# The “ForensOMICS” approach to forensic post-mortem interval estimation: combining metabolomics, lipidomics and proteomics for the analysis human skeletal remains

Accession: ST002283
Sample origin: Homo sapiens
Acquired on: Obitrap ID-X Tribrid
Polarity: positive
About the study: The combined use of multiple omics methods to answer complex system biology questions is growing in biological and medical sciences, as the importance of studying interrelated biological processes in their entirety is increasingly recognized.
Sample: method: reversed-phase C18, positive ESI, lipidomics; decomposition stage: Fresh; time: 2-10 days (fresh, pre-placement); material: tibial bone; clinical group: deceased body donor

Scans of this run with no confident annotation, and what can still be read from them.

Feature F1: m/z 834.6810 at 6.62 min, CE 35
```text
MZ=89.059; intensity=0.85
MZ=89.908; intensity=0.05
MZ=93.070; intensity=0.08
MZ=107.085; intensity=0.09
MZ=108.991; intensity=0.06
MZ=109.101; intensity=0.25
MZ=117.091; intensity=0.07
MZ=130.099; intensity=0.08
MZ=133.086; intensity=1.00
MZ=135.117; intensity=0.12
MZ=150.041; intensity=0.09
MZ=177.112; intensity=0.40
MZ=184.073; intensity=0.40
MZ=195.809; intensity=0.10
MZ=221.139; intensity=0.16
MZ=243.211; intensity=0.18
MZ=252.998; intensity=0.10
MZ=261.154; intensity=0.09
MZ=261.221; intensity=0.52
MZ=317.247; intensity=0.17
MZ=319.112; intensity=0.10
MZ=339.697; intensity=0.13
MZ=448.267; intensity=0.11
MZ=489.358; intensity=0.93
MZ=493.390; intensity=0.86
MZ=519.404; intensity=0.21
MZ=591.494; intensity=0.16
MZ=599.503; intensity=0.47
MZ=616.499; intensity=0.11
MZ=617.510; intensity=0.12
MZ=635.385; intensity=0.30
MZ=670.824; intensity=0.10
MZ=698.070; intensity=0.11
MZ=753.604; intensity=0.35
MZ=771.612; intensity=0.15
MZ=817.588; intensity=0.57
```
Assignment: By mass alone: 135.117 C10H15+, 133.086 C6H13O3+, 117.091 C6H13O2+, 109.101 C8H13+, 107.085 C8H11+, 93.070 C7H9+, 89.059 C4H9O2+. The spectrum may be mixed.

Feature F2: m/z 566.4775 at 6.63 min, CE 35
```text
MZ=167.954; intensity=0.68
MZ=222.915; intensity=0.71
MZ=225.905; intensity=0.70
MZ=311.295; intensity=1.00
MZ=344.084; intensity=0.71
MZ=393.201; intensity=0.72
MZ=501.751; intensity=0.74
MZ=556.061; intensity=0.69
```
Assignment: Ion formula probably C34H64NO5+. Much of the strong signal is not assigned to this ion.

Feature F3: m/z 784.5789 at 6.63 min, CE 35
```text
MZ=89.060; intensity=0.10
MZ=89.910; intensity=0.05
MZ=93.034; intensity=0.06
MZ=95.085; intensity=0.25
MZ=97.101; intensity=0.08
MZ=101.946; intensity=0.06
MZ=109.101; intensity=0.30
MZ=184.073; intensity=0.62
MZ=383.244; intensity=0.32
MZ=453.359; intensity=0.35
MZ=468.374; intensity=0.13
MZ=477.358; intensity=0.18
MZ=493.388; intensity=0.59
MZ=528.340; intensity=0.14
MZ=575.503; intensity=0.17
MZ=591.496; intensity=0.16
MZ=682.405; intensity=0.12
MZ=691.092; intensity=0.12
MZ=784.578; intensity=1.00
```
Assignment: By mass alone: 109.101 C8H13+, 97.101 C7H13+, 95.085 C7H11+, 93.034 C6H5O+, 89.060 C4H9O2+. The spectrum may be mixed.

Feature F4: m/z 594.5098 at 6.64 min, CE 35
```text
MZ=85.101; intensity=0.11; assignment=C6H13+
MZ=87.044; intensity=0.21; assignment=C4H7O2+
MZ=87.078; intensity=0.04
MZ=89.059; intensity=1.00
MZ=90.063; intensity=0.10
MZ=97.101; intensity=0.06; assignment=C7H13+
MZ=102.067; intensity=0.05
MZ=111.117; intensity=0.04
MZ=117.091; intensity=0.07; assignment=C6H13O2+
MZ=131.070; intensity=0.05; assignment=C6H11O3+
MZ=133.086; intensity=0.61
MZ=134.089; intensity=0.07
MZ=155.099; intensity=0.06
MZ=177.112; intensity=0.23
MZ=202.803; intensity=0.04
MZ=204.253; intensity=0.04
MZ=221.138; intensity=0.09
MZ=255.208; intensity=0.03
MZ=285.357; intensity=0.04
MZ=289.040; intensity=0.04
MZ=339.150; intensity=0.05
MZ=342.342; intensity=0.04
MZ=353.219; intensity=0.05
MZ=374.764; intensity=0.04
MZ=386.372; intensity=0.04
MZ=462.078; intensity=0.04
MZ=547.530; intensity=0.04
MZ=568.549; intensity=0.04
MZ=572.360; intensity=0.04
```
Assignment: Likely formula C36H64O5 ([M+NH4]+, ion C36H68NO5+). A better scan would help confirm this.

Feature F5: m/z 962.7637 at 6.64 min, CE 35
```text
MZ=105.070; intensity=0.15; assignment=C8H9+
MZ=107.085; intensity=0.21; assignment=C8H11+
MZ=109.101; intensity=0.28; assignment=C8H13+
MZ=121.101; intensity=0.23; assignment=C9H13+
MZ=133.101; intensity=0.17; assignment=C10H13+
MZ=135.117; intensity=0.15; assignment=C10H15+
MZ=147.117; intensity=0.20; assignment=C11H15+
MZ=149.132; intensity=0.11; assignment=C11H17+
MZ=151.111; intensity=0.24; assignment=C10H15O+
MZ=159.117; intensity=0.11; assignment=C12H15+
MZ=161.132; intensity=0.14; assignment=C12H17+
MZ=177.127; intensity=0.12; assignment=C12H17O+
MZ=259.206; intensity=0.19; assignment=C18H27O+
MZ=261.221; intensity=0.21; assignment=C18H29O+
MZ=277.216; intensity=1.00; assignment=C18H29O2+
MZ=293.211; intensity=0.33; assignment=C18H29O3+
MZ=475.799; intensity=0.13
MZ=493.389; intensity=0.21; assignment=C30H53O5+
MZ=499.596; intensity=0.13
MZ=505.353; intensity=0.43; assignment=C33H47NO3+•
MZ=533.419; intensity=0.13; assignment=C33H57O5+
MZ=545.382; intensity=0.22; assignment=C33H53O6+
MZ=587.467; intensity=0.15; assignment=C37H63O5+
MZ=589.482; intensity=0.20; assignment=C37H65O5+
MZ=599.503; intensity=0.13; assignment=C39H67O4+
MZ=605.480; intensity=0.16
MZ=611.462; intensity=0.12
MZ=615.497; intensity=0.74; assignment=C39H67O5+
MZ=617.512; intensity=0.13; assignment=C39H69O5+
MZ=627.463; intensity=0.15
MZ=631.493; intensity=0.20; assignment=C39H67O6+
MZ=643.454; intensity=0.23
MZ=645.468; intensity=0.13
MZ=832.594; intensity=0.25
MZ=891.706; intensity=0.30; assignment=C57H95O7+ (H9NO3 lost)
MZ=909.711; intensity=0.19
```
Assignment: Ion formula probably C57H104NO10+.

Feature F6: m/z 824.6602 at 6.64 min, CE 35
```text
MZ=95.085; intensity=0.26; assignment=C7H11+
MZ=97.101; intensity=0.16; assignment=C7H13+
MZ=105.070; intensity=0.08; assignment=C8H9+
MZ=107.085; intensity=0.11; assignment=C8H11+
MZ=109.101; intensity=0.26; assignment=C8H13+
MZ=121.101; intensity=0.12; assignment=C9H13+
MZ=125.096; intensity=0.17; assignment=C8H13O+
MZ=135.117; intensity=0.13; assignment=C10H15+
MZ=153.127; intensity=0.09; assignment=C10H17O+
MZ=171.101; intensity=0.08; assignment=C9H15O3+
MZ=189.112; intensity=0.13; assignment=C9H17O4+
MZ=227.127; intensity=0.77; assignment=C12H19O4+
MZ=263.236; intensity=0.13; assignment=C18H31O+
MZ=277.216; intensity=0.08; assignment=C18H29O2+
MZ=279.232; intensity=0.23; assignment=C18H31O2+
MZ=339.290; intensity=0.15
MZ=467.374; intensity=0.15
MZ=483.369; intensity=0.17; assignment=C28H51O6+
MZ=489.356; intensity=0.16
MZ=491.372; intensity=0.24; assignment=C30H51O5+
MZ=493.388; intensity=0.60; assignment=C30H53O5+
MZ=505.353; intensity=0.21
MZ=507.368; intensity=1.00; assignment=C30H51O6+
MZ=509.384; intensity=0.68; assignment=C30H53O6+
MZ=517.390; intensity=0.15
MZ=523.363; intensity=0.34; assignment=C30H51O7+
MZ=533.384; intensity=0.21
MZ=591.498; intensity=0.27; assignment=C37H67O5+
MZ=601.518; intensity=0.83; assignment=C39H69O4+
MZ=617.512; intensity=0.13; assignment=C39H69O5+
MZ=619.523; intensity=0.10
MZ=753.600; intensity=0.11; assignment=C48H81O6+ (H9NO3 lost)
MZ=761.596; intensity=0.18
MZ=771.612; intensity=0.66; assignment=C48H83O7+ (2 H2O + NH3 lost)
MZ=789.618; intensity=0.28
MZ=824.667; intensity=0.14; assignment=C48H90NO9+ precursor
```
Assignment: Ion formula probably C48H90NO9+.

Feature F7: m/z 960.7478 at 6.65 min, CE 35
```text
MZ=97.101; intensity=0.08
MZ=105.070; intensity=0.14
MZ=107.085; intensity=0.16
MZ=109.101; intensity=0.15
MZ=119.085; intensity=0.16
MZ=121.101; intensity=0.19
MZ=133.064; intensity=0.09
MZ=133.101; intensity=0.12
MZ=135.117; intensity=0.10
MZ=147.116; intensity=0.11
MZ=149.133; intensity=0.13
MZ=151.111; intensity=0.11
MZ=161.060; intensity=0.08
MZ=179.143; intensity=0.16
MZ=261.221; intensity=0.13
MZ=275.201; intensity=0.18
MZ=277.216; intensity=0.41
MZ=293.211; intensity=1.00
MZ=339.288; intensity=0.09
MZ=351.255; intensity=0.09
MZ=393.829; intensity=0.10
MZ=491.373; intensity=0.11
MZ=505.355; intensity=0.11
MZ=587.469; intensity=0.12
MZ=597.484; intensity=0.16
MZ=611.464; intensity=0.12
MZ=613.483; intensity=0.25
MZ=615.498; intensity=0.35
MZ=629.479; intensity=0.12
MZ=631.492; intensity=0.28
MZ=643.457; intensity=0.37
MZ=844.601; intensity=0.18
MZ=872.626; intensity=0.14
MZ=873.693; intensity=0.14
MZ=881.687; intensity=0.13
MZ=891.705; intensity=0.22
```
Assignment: By mass alone: 151.111 C10H15O+, 149.133 C11H17+, 147.116 C11H15+, 135.117 C10H15+, 133.101 C10H13+, 121.101 C9H13+, 119.085 C9H11+, 109.101 C8H13+, 107.085 C8H11+, 105.070 C8H9+, 97.101 C7H13+.

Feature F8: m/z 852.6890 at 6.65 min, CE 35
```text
MZ=95.085; intensity=0.29; assignment=C7H11+
MZ=97.101; intensity=0.29; assignment=C7H13+
MZ=99.138; intensity=0.19
MZ=104.945; intensity=0.19
MZ=109.101; intensity=0.30; assignment=C8H13+
MZ=177.139; intensity=0.27
MZ=223.136; intensity=0.33
MZ=227.128; intensity=0.80; assignment=C12H19O4+
MZ=238.043; intensity=0.31
MZ=258.823; intensity=0.33
MZ=263.236; intensity=0.41; assignment=C18H31O+
MZ=493.391; intensity=0.47
MZ=507.367; intensity=1.00; assignment=C30H51O6+
MZ=509.385; intensity=0.36
MZ=517.388; intensity=0.40
MZ=533.384; intensity=0.45
MZ=535.397; intensity=0.33; assignment=C32H55O6+
MZ=575.500; intensity=0.51; assignment=C37H67O4+
MZ=601.517; intensity=0.45; assignment=C39H69O4+
MZ=771.618; intensity=0.53
MZ=789.619; intensity=0.51; assignment=C48H85O8+ (C2H9NO lost)
MZ=834.813; intensity=0.33
MZ=852.694; intensity=0.81; assignment=C50H94NO9+ precursor
```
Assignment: Ion formula probably C50H94NO9+.

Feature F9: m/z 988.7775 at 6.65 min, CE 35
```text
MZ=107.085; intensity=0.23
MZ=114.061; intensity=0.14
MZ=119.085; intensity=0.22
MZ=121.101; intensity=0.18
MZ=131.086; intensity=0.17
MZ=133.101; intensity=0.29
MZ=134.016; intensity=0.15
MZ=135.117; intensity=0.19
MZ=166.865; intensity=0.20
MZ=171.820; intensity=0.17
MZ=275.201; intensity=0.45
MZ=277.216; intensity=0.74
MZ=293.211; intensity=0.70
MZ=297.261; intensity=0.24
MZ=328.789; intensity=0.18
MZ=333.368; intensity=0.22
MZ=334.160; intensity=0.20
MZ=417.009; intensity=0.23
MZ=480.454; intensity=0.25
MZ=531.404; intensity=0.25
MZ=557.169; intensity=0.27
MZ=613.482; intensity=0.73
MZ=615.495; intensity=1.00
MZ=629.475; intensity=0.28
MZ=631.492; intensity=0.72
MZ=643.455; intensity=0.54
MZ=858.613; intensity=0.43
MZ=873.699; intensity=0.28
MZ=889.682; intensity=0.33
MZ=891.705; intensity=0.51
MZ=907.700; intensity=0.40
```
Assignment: By mass alone: 135.117 C10H15+, 133.101 C10H13+, 131.086 C10H11+, 121.101 C9H13+, 119.085 C9H11+, 107.085 C8H11+.

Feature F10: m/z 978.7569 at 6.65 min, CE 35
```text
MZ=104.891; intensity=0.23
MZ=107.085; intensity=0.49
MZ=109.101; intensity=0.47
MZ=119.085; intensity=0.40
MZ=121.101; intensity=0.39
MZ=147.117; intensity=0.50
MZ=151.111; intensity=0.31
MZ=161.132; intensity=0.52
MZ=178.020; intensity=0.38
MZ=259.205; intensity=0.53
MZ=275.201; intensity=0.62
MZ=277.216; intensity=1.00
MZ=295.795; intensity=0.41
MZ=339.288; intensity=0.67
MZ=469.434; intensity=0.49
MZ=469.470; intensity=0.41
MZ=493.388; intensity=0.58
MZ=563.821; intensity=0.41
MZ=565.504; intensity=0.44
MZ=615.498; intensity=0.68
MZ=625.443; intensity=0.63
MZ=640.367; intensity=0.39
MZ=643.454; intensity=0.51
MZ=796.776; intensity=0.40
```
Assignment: By mass alone: 161.132 C12H17+, 151.111 C10H15O+, 147.117 C11H15+, 121.101 C9H13+, 119.085 C9H11+, 109.101 C8H13+, 107.085 C8H11+.

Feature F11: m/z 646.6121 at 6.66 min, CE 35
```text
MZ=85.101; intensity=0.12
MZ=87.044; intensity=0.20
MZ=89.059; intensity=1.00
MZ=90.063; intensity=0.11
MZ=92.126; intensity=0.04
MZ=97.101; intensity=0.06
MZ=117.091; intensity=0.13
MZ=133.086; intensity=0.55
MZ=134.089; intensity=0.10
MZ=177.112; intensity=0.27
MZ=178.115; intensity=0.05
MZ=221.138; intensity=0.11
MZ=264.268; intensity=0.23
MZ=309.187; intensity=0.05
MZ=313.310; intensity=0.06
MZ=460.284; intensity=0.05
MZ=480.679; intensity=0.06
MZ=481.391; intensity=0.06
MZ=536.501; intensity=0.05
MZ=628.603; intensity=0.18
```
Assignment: By mass alone: 133.086 C6H13O3+, 117.091 C6H13O2+, 97.101 C7H13+, 89.059 C4H9O2+, 87.044 C4H7O2+, 85.101 C6H13+.

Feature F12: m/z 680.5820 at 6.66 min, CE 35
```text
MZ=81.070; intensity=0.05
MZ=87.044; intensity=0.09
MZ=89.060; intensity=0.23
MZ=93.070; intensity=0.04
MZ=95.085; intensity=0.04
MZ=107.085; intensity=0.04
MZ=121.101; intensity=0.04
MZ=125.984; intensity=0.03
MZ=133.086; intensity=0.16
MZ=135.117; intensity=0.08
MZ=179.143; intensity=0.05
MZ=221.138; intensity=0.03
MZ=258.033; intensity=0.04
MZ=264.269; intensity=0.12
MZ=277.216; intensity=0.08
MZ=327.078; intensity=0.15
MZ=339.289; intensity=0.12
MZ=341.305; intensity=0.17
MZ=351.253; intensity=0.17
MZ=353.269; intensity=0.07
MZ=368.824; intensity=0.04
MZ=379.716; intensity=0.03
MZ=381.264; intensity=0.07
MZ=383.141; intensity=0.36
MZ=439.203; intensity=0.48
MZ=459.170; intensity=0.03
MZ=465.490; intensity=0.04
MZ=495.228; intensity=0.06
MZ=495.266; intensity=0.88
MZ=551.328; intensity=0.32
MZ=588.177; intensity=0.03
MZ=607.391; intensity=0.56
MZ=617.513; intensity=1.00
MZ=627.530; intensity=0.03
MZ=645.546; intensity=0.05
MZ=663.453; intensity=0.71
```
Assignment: Ion formula probably C41H78NO6+.

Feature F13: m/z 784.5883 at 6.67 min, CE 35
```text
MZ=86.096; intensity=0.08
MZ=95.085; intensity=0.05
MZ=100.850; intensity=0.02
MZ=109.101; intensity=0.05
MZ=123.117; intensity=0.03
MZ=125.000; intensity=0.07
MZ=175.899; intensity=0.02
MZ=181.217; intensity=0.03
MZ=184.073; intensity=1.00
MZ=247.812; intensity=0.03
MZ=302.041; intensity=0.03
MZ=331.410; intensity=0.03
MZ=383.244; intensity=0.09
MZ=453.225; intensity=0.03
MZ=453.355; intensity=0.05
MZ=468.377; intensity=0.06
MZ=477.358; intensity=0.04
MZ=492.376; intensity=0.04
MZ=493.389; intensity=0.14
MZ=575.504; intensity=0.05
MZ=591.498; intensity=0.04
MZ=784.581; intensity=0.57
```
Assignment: By mass alone: 109.101 C8H13+, 95.085 C7H11+, 86.096 C5H12N+. The spectrum may be mixed.

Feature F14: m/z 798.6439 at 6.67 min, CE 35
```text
MZ=89.059; intensity=0.06
MZ=91.054; intensity=0.05; assignment=C7H7+
MZ=95.085; intensity=0.17; assignment=C7H11+
MZ=97.101; intensity=0.09; assignment=C7H13+
MZ=107.086; intensity=0.06; assignment=C8H11+
MZ=109.101; intensity=0.34; assignment=C8H13+
MZ=110.117; intensity=0.06
MZ=121.102; intensity=0.05; assignment=C9H13+
MZ=125.096; intensity=0.09; assignment=C8H13O+
MZ=144.984; intensity=0.05
MZ=153.079; intensity=0.05
MZ=155.107; intensity=0.08; assignment=C9H15O2+
MZ=227.127; intensity=0.28; assignment=C12H19O4+
MZ=235.079; intensity=0.06
MZ=245.226; intensity=0.08; assignment=C18H29+
MZ=263.236; intensity=0.12; assignment=C18H31O+
MZ=279.232; intensity=0.08; assignment=C18H31O2+
MZ=310.361; intensity=0.06
MZ=313.274; intensity=0.11; assignment=C19H37O3+
MZ=333.292; intensity=0.07
MZ=400.475; intensity=0.07
MZ=430.246; intensity=0.06
MZ=467.373; intensity=1.00; assignment=C28H51O5+
MZ=479.336; intensity=0.10
MZ=483.368; intensity=0.42; assignment=C28H51O6+
MZ=489.357; intensity=0.07
MZ=491.373; intensity=0.47
MZ=493.389; intensity=0.11; assignment=C30H53O5+
MZ=507.368; intensity=0.71
MZ=514.111; intensity=0.08
MZ=540.911; intensity=0.07
MZ=575.503; intensity=0.47; assignment=C37H67O4+
MZ=591.498; intensity=0.30; assignment=C37H67O5+
MZ=594.584; intensity=0.07
MZ=745.596; intensity=0.22; assignment=C46H81O7+ (2 H2O + NH3 lost)
MZ=763.601; intensity=0.11
```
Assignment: Ion formula probably C46H88NO9+.

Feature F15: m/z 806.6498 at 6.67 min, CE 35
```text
MZ=88.921; intensity=0.03
MZ=89.059; intensity=0.04
MZ=93.070; intensity=0.07; assignment=C7H9+
MZ=95.085; intensity=0.09; assignment=C7H11+
MZ=107.085; intensity=0.11; assignment=C8H11+
MZ=109.043; intensity=0.03
MZ=109.101; intensity=0.25; assignment=C8H13+
MZ=119.085; intensity=0.05; assignment=C9H11+
MZ=121.101; intensity=0.05; assignment=C9H13+
MZ=133.086; intensity=0.05
MZ=135.117; intensity=0.12; assignment=C10H15+
MZ=149.132; intensity=0.10; assignment=C11H17+
MZ=151.111; intensity=0.09; assignment=C10H15O+
MZ=159.834; intensity=0.05
MZ=161.132; intensity=0.06; assignment=C12H17+
MZ=228.150; intensity=0.05
MZ=243.211; intensity=0.07; assignment=C18H27+
MZ=261.221; intensity=0.15; assignment=C18H29O+
MZ=269.062; intensity=0.06
MZ=277.216; intensity=0.92; assignment=C18H29O2+
MZ=278.219; intensity=0.07
MZ=295.882; intensity=0.09
MZ=324.376; intensity=0.06
MZ=338.098; intensity=0.06
MZ=467.374; intensity=0.61
MZ=489.357; intensity=0.23; assignment=C30H49O5+
MZ=492.276; intensity=0.06
MZ=493.389; intensity=0.37; assignment=C30H53O5+
MZ=505.353; intensity=1.00; assignment=C30H49O6+
MZ=507.361; intensity=0.09
MZ=515.373; intensity=0.09
MZ=589.482; intensity=0.58; assignment=C37H65O5+
MZ=599.502; intensity=0.15; assignment=C39H67O4+
MZ=617.509; intensity=0.08
MZ=666.075; intensity=0.06
MZ=771.612; intensity=0.08; assignment=C48H83O7+ (H2O + NH3 lost)
```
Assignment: Ion formula probably C48H88NO8+.
